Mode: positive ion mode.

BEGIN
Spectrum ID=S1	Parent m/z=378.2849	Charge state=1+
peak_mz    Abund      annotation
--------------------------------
111.044    47         C6H7O2+
113.060    40         C6H9O2+
127.075    72         C7H11O2+
129.018    100        C5H5O4+
143.070    42         C7H11O3+
153.127    35         C10H17O+
161.081    54         C7H13O4+
185.081    95         C9H13O4+ loss of C10H27NO2
265.180    35         C16H25O3+ loss of C3H15NO3
297.206    83         C17H29O4+ loss of C2H11NO2
END
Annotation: Ion formula probably C19H40NO6+. Elutes at 10.6 min.

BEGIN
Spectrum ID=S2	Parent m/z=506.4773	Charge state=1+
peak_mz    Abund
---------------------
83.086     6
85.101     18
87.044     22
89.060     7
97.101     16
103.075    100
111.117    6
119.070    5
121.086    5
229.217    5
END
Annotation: Fragments with one fitting formula: 119.070 C5H11O3+, 111.117 C8H15+, 103.075 C5H11O2+, 97.101 C7H13+, 89.060 C4H9O2+, 87.044 C4H7O2+, 85.101 C6H13+, 83.086 C6H11+. Elutes at 11.0 min.

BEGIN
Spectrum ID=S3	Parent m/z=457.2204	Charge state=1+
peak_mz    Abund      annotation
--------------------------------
81.070     8          C6H9+
107.086    12         C8H11+
119.086    10         C9H11+
121.101    10         C9H13+
133.101    8          C10H13+
145.101    9          C11H13+
157.100    9          C12H13+
173.133    10         C13H17+
175.112    9          C12H15O+
457.221    100        precursor
END
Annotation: Ion formula probably C24H34NaO7+. This ion alone may not settle the call. Elutes at 10.2 min.

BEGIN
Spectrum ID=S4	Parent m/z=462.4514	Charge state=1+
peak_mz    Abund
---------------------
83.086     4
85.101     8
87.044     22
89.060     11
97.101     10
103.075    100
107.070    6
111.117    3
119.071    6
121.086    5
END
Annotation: Fragments with one fitting formula: 119.071 C5H11O3+, 107.070 C4H11O3+, 103.075 C5H11O2+, 97.101 C7H13+, 89.060 C4H9O2+, 87.044 C4H7O2+, 85.101 C6H13+. Elutes at 11.5 min.

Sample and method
Source given for the study: environmental samples
Instrument: Q Exactive
This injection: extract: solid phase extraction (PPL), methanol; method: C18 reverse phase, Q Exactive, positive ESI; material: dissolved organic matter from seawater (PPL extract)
Dataset: Lab ETNP 2017 and 2018
